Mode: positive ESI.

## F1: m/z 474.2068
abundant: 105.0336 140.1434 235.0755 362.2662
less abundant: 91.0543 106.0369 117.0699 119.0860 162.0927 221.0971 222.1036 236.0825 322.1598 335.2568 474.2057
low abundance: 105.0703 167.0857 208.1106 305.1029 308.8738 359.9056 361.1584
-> Formula candidates: C32H28NO3+ (77% of fragment height). The first would be C32H27NO3 as [M+H]+. If C32H28NO3+: fragments: 235.0755 C16H11O2+, 105.0336 C7H5O+, 91.0543 C7H7+. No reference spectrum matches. Retention 854 s.

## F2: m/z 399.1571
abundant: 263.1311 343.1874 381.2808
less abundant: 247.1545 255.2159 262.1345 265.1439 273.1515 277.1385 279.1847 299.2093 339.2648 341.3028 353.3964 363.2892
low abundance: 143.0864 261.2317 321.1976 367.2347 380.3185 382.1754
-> Tentative composition C21H28KO5+. Retention 820 s.

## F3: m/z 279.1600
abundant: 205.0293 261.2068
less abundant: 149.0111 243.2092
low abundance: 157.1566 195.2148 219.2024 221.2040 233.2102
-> Tentative composition C16H23O4+. This scan alone may not settle the call. Some main peaks are unassigned, so the spectrum may be mixed. Retention 884 s.

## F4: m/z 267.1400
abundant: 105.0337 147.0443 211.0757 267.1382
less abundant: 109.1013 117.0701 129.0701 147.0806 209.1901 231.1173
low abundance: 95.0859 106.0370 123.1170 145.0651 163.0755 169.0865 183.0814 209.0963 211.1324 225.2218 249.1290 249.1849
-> Main product ions: 211.0757 C14H11O2+, 105.0337 C7H5O+. Tentative composition C18H19O2+. Retention 835 s.

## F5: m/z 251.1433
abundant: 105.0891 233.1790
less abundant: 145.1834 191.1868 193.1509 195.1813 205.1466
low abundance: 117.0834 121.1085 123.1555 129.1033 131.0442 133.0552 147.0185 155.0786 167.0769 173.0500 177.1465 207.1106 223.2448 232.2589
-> Composition C18H19O+; not identified further. This scan alone may not settle the call. Some main peaks are unassigned, so the spectrum may be mixed. Retention 854 s.

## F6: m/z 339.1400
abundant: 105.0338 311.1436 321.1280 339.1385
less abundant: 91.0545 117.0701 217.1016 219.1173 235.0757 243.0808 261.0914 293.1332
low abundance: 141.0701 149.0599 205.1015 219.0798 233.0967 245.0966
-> Fragments: 321.1280 C24H17O+, 311.1436 C23H19O+, 105.0338 C7H5O+. Tentative composition C24H19O2+. Retention 837 s.

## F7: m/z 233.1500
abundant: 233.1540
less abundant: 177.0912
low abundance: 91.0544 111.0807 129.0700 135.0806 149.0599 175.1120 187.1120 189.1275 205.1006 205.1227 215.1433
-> Low-mass fragments fit 111.0807 C7H11O+. No confident formula. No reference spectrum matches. Retention 810 s.

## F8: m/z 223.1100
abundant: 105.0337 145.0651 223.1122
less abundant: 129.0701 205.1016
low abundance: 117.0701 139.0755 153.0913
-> Fragments: 205.1016 C16H13+, 145.0651 C10H9O+, 105.0337 C7H5O+. C16H15O+; most likely C16H14O as [M+H]+. No structure assigned. Retention 841 s.
Candidates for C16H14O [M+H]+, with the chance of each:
  Dypnone, CC(=CC(=O)c1ccccc1)c1ccccc1, p=0.07
  3-(4-methylphenyl)-1-phenylprop-2-en-1-one, Cc1ccc(C=CC(=O)c2ccccc2)cc1, p=0.07
  3-cyclohepta-1,3,6-trien-1-yl-1-phenylprop-2-en-1-one, O=C(C=CC1=CC=CCC=C1)c1ccccc1, p=0.07
  3-cyclohepta-1,4,6-trien-1-yl-1-phenylprop-2-en-1-one, O=C(C=CC1=CCC=CC=C1)c1ccccc1, p=0.03
  not listed, p=0.76

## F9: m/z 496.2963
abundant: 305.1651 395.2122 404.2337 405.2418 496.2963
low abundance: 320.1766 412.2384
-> Peaks explained: 404.2337 C25H30N3O2+, 395.2122 C27H27N2O+, 320.1766 C20H22N3O+, 305.1651 C20H21N2O+. Tentative composition C32H38N3O2+. Retention 879 s.
Candidates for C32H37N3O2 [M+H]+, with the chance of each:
  CC(C)(C)c1cc(C(=O)Cn2ccn(Cc3ccccc3)c2=Nc2ccccc2)cc(C(C)(C)C)c1O, p=0.14
  not listed, p=0.86

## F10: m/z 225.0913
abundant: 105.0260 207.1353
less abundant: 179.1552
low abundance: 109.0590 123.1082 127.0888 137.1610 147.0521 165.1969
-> Composition C15H13O2+; not identified further. This scan alone may not settle the call. Some main peaks are unassigned, so the spectrum may be mixed. Retention 883 s.

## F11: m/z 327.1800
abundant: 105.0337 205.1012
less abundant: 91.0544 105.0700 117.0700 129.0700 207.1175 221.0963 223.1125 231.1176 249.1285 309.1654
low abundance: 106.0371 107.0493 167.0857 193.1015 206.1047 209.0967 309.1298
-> Low-mass fragments fit 117.0700 C9H9+, 105.0700 C8H9+, 91.0544 C7H7+. Often a marker: 91.0544 (benzyl or tropylium); isomers are possible. Formula candidates: C17H27O6+ (63% of fragment height). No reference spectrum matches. Retention 864 s.

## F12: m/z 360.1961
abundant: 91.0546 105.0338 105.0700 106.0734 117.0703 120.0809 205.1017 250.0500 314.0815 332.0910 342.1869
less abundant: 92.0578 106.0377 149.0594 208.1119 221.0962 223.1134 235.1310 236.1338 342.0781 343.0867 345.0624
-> Neutral losses: H2O to 342.1869. Tentative composition C24H26NO2+. This scan alone may not settle the call. Retention 850 s.

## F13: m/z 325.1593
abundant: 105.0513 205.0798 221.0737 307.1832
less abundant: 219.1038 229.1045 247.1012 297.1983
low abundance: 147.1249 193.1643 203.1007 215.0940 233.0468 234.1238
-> Composition C24H21O+; not identified further. This scan alone may not settle the call. Some main peaks are unassigned, so the spectrum may be mixed. Retention 840 s.

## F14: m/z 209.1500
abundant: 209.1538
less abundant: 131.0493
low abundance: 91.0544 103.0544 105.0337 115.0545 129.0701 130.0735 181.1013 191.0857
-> No confident formula. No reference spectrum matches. Retention 843 s.

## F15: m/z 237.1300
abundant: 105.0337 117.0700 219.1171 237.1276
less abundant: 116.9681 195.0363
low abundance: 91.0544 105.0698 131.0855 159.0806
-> C17H17O+; most likely C17H16O as [M+H]+. No structure assigned. Retention 851 s.

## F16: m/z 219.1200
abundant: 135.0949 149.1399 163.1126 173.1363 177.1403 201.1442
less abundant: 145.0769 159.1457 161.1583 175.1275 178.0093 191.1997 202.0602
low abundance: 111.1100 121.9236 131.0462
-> No confident formula. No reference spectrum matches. Retention 821 s.

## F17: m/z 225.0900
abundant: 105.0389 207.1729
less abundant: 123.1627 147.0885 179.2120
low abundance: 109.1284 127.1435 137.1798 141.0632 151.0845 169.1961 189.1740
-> Composition C15H13O2+; not identified further. This scan alone may not settle the call. Some main peaks are unassigned, so the spectrum may be mixed. Retention 817 s.

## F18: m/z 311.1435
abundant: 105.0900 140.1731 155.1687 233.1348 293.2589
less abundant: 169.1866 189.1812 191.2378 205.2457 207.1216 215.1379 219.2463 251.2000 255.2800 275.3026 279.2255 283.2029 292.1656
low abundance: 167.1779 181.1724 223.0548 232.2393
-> Composition C23H19O+; not identified further. This scan alone may not settle the call. Some main peaks are unassigned, so the spectrum may be mixed. Retention 853 s.

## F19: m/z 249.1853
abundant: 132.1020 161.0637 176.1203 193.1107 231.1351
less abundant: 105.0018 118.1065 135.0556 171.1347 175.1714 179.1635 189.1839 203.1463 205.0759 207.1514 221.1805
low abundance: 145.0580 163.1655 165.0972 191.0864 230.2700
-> Composition C16H25O2+; not identified further. This scan alone may not settle the call. Some main peaks are unassigned, so the spectrum may be mixed. Retention 867 s.

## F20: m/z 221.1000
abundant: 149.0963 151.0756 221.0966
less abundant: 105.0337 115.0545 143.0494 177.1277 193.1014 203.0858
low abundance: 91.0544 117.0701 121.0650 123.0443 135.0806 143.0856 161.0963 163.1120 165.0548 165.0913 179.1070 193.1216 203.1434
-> Low-mass fragments fit 149.0963 C10H13O+, 143.0856 C11H11+, 115.0545 C9H7+. No confident formula. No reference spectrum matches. Retention 831 s.

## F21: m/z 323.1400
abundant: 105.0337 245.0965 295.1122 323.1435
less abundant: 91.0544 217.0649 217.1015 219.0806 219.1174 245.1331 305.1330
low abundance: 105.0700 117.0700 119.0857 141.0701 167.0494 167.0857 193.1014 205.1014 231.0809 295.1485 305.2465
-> Peaks explained: 305.1330 C24H17+, 295.1122 C22H15O+, 245.0965 C18H13O+, 219.0806 C16H11O+, 105.0337 C7H5O+, 91.0544 C7H7+. Tentative composition C24H19O+. Retention 823 s.

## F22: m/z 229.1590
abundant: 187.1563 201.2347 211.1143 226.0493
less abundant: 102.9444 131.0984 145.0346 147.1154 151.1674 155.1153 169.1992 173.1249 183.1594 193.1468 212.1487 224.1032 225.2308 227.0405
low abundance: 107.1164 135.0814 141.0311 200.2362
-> Composition C16H21O+; not identified further. This scan alone may not settle the call. Some main peaks are unassigned, so the spectrum may be mixed. Retention 848 s.

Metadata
Organism or sample type: Homo sapiens
Instrument: LTQ Orbitrap Velos
Material: primary human airway epithelial cells
Method: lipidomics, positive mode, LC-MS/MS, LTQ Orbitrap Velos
Extract: MPLEx chloroform/methanol, lipid phase
Treatment: mock infection
Time: 36 h
Title: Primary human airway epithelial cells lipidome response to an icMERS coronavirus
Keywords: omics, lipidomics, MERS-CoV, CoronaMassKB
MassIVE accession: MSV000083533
